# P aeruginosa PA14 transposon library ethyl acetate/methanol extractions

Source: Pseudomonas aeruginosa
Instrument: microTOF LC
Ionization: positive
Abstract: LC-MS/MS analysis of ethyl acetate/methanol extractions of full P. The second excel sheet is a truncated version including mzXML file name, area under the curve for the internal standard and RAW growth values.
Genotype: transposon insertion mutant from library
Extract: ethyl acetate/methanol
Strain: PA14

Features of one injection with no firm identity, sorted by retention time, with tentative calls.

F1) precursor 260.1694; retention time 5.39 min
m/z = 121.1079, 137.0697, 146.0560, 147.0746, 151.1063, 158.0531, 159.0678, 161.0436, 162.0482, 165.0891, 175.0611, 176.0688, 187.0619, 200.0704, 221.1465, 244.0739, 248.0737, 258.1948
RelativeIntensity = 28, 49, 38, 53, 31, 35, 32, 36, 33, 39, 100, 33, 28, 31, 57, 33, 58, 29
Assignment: Likely calcium adduct ion: CaC15H26N+. This scan alone may not settle the call.

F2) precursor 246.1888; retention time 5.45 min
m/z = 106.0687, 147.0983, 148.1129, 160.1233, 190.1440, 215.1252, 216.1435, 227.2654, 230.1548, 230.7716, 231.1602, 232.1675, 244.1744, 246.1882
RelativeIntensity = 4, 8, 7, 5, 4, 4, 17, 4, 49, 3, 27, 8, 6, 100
assignment = -, -, C10H14N+ (loss of C6H10O), -, -, -, -, -, C15H20NO+ (loss of CH4), -, -, C15H22NO+ (loss of CH2), -, -
Assignment: Ion formula probably C16H24NO+.

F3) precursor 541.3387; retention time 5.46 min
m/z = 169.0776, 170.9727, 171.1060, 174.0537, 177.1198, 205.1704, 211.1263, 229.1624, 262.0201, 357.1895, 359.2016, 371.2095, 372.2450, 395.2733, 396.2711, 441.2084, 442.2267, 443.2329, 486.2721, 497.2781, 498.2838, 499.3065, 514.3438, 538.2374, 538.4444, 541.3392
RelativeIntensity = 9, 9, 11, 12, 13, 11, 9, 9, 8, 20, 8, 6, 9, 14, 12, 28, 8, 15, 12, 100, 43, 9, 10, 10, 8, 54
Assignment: Ion formula C27H50NaO9+; adduct and structure open. This scan alone may not settle the call.

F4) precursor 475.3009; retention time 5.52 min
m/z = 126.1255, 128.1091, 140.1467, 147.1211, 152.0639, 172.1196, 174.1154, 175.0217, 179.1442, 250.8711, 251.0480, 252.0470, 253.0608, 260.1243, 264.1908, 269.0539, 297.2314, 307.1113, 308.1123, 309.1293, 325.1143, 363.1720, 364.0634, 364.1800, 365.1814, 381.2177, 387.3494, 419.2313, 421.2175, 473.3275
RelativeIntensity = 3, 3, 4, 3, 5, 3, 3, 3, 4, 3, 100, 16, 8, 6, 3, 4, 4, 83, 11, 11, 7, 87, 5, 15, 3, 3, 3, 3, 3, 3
assignment = -, -, -, -, -, -, -, -, -, -, -, -, C12H14O4P+, -, -, -, -, C16H20O4P+ (loss of C12H24), -, -, -, C20H28O4P+ (loss of C8H16), -, -, -, -, -, -, -, -
Assignment: C28H44O4P+; most likely C28H43O4P as [M+H]+. No structure assigned.
Chance of each structure for C28H43O4P [M+H]+: bis(2,4-ditert-butylphenyl) hydrogen phosphate, CC(C)(C)c1ccc(OP(=O)(O)Oc2ccc(C(C)(C)C)cc2C(C)(C)C)c(C(C)(C)C)c1, p=30%; bis(2,6-ditert-butylphenyl) hydrogen phosphate, CC(C)(C)c1cccc(C(C)(C)C)c1OP(=O)(O)Oc1c(C(C)(C)C)cccc1C(C)(C)C, p=7%; CC(C)(C)CC(C)(C)c1ccc(OP(=O)(O)Oc2ccc(C(C)(C)CC(C)(C)C)cc2)cc1, p=4%; bis(3,5-ditert-butylphenyl) hydrogen phosphate, CC(C)(C)c1cc(OP(=O)(O)Oc2cc(C(C)(C)C)cc(C(C)(C)C)c2)cc(C(C)(C)C)c1, p=3%; not listed, p=56%

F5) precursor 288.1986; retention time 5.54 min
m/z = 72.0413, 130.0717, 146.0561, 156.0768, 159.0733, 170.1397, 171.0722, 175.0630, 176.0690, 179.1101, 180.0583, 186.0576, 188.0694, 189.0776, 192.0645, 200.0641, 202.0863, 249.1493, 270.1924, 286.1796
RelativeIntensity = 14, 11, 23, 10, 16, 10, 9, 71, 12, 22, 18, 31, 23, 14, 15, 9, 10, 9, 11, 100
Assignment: Likely calcium adduct ion: CaC17H30N+.

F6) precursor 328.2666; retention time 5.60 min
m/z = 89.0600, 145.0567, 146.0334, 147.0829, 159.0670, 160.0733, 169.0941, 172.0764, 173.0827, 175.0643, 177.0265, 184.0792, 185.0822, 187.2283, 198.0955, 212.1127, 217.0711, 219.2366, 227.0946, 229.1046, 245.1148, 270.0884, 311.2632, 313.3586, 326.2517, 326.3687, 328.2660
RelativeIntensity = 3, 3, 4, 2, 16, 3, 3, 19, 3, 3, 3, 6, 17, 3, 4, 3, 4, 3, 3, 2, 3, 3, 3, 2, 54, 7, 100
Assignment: Ion formula C22H34NO+; adduct and structure open.

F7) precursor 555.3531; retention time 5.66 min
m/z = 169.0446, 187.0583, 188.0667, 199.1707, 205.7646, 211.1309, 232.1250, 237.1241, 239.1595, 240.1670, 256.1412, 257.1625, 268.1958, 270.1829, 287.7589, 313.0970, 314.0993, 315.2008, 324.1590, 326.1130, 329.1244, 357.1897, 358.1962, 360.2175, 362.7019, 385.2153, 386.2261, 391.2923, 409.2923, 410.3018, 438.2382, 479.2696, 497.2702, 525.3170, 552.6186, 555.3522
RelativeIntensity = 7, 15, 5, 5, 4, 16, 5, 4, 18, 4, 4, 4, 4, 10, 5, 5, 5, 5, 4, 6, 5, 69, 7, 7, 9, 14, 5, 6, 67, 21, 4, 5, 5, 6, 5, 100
assignment = -, -, -, C12H23O2+, -, -, -, -, C12H24NaO3+, -, -, -, -, -, -, -, -, -, -, -, C13H22NaO8+, -, -, -, -, C18H34NaO7+ (loss of C10H18O2), -, -, C22H42NaO5+ (loss of C6H10O4), -, -, -, C24H42NaO9+ (loss of C4H10), -, -, C28H52NaO9+ (precursor)
Assignment: Tentatively CCCCCCCCCC(CC(=O)O)OC(=O)CC(CCCCCCC)OC1OC(C)C(O)C(O)C1O or a related isomer (C28H52O9, [M+Na]+).
Chance of each structure for C28H52O9 [M+Na]+: CCCCCCCCCC(CC(=O)O)OC(=O)CC(CCCCCCC)OC1OC(C)C(O)C(O)C1O, p=41%; CCCCCCCCCC(CC(=O)OC(CCCCCCC)CC(=O)O)OC1OC(C)C(O)C(O)C1O, p=14%; not listed, p=45%

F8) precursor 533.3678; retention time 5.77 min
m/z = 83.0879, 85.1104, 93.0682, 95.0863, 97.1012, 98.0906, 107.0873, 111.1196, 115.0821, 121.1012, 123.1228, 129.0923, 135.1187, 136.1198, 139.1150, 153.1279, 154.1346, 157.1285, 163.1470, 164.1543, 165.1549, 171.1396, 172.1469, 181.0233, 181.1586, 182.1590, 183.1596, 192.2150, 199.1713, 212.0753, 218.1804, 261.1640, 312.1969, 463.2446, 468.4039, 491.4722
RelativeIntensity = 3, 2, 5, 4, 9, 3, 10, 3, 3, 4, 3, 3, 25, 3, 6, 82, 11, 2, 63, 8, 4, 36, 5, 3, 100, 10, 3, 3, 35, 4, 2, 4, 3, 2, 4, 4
assignment = -, -, C7H9+, -, C7H13+, -, C8H11+, -, -, -, -, -, C10H15+, -, -, C10H17O+, -, -, C12H19+, -, -, C10H19O2+, -, -, C12H21O+, -, -, -, C12H23O2+, -, -, -, -, -, -, -
Assignment: Tentatively CCCCCCCCCC(CC(=O)OC(CCCCCCC)CC(=O)O)OC1OC(C)C(O)C(O)C1O or a related isomer (C28H52O9, [M+H]+).
Chance of each structure for C28H52O9 [M+H]+: CCCCCCCCCC(CC(=O)OC(CCCCCCC)CC(=O)O)OC1OC(C)C(O)C(O)C1O, p=26%; CCCCCCCCCC(CC(=O)O)OC(=O)CC(CCCCCCC)OC1OC(C)C(O)C(O)C1O, p=18%; not listed, p=56%

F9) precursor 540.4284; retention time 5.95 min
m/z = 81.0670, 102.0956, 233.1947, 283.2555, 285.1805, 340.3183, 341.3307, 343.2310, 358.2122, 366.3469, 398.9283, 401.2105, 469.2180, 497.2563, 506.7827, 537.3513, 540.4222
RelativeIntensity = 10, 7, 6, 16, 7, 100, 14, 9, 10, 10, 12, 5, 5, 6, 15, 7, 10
assignment = -, -, -, -, -, C21H42NO2+, -, -, -, -, -, -, -, -, -, -, C31H58NO6+ (precursor)
Assignment: C31H58NO6+; most likely C31H57NO6 as [M+H]+. No structure assigned. This scan alone may not settle the call.
Chance of each structure for C31H57NO6 [M+H]+: CCCCCCCCCCCCCCCC(=O)OCCN1C(C)(C)CC(OC(=O)CCC(=O)O)CC1(C)C (in silico), p=18%; not listed, p=82%

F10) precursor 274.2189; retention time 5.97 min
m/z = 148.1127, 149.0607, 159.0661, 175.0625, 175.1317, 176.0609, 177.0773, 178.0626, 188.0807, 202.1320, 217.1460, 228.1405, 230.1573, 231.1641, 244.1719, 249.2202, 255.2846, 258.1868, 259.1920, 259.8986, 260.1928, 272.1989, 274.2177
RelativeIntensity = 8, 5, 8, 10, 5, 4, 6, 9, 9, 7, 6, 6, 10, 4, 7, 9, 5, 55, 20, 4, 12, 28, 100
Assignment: Ion formula probably C18H28NO+. This scan alone may not settle the call.

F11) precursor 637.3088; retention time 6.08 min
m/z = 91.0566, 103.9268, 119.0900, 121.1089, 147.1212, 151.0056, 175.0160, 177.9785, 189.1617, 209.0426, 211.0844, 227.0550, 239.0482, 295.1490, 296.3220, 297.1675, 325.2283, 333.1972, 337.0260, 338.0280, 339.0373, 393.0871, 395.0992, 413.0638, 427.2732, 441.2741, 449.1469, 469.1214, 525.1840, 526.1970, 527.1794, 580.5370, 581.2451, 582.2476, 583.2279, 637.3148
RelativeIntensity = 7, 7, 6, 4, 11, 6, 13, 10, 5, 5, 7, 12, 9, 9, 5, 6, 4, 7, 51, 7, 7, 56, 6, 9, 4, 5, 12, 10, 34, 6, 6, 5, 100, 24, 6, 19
assignment = -, -, -, -, -, -, -, -, -, -, -, -, -, -, -, -, -, -, -, -, -, -, -, -, -, -, -, -, -, -, -, -, C19H38N6NaO13+ (loss of C4H8), -, -, -
Assignment: Ion formula probably C23H46N6NaO13+. This scan alone may not settle the call.

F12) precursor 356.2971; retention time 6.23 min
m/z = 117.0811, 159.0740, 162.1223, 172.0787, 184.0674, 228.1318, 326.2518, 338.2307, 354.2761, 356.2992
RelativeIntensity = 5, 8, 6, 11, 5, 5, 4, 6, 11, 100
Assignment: Ion formula probably C24H38NO+. This scan alone may not settle the call.

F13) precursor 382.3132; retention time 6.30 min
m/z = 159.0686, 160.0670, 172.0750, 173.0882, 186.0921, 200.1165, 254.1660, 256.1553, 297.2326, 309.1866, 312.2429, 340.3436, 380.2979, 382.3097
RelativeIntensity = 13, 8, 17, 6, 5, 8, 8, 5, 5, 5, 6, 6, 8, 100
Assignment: Ion formula C26H40NO+; adduct and structure open. This scan alone may not settle the call.

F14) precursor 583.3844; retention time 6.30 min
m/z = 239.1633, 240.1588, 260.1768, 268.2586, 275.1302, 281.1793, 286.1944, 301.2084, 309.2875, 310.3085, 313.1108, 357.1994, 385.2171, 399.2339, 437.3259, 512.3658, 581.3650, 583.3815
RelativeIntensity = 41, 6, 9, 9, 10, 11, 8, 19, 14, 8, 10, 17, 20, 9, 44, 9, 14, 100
assignment = -, -, -, -, C16H19O4+, -, -, -, -, -, -, -, C18H34NaO7+ (loss of C12H22O2), -, -, -, -, C30H56NaO9+ (precursor)
Assignment: C30H56NaO9+; most likely C30H56O9 as [M+Na]+. No structure assigned. This scan alone may not settle the call.
Chance of each structure for C30H56O9 [M+Na]+: CCCCCCCCCC(CC(=O)O)OC(=O)CC(CCCCCCCCC)OC1OC(C)C(O)C(O)C1O, p=45%; not listed, p=55%

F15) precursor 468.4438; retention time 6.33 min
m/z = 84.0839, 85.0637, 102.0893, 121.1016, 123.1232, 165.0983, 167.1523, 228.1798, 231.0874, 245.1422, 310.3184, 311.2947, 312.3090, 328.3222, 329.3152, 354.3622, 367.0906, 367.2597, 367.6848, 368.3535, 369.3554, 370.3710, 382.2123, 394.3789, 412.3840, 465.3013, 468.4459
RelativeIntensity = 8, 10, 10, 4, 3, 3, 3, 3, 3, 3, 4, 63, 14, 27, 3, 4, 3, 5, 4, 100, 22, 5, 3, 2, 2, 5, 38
assignment = -, C5H9O+, -, C9H13+, -, -, -, -, -, -, -, C20H39O2+ (loss of C9H19NO), -, C20H42NO2+ (loss of C9H16O), -, -, -, -, -, C23H46NO2+ (loss of C6H12O), -, C23H48NO2+ (loss of C6H10O), -, -, -, -, C29H58NO3+ (precursor)
Assignment: Tentatively CCCCCCCCCCCCCCCCCC(=O)OCCN1C(C)(C)CC(O)CC1(C)C or a related isomer (C29H57NO3, [M+H]+).
Chance of each structure for C29H57NO3 [M+H]+: CCCCCCCCCCCCCCCCCC(=O)OCCN1C(C)(C)CC(O)CC1(C)C, p=67%; not listed, p=33%

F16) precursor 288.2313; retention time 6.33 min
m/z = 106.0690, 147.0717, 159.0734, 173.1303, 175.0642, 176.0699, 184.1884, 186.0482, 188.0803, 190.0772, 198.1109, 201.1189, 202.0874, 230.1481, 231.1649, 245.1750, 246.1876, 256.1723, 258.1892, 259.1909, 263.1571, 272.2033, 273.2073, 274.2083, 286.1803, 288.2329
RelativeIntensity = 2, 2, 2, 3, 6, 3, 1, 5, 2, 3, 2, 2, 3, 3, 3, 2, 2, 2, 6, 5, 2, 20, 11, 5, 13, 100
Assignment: Ion formula probably C19H30NO+.
